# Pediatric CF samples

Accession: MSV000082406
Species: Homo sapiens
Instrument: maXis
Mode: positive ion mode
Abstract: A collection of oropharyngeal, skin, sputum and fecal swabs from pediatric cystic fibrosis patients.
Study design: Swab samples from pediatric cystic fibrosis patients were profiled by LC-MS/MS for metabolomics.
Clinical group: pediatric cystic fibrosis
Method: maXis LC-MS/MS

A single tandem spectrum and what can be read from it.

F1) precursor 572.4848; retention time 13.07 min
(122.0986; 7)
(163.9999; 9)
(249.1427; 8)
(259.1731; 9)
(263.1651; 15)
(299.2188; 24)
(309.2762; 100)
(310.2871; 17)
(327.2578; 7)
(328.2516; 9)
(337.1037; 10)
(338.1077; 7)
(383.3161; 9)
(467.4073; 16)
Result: Tentative composition C33H66NO6+. This scan alone may not settle the call.
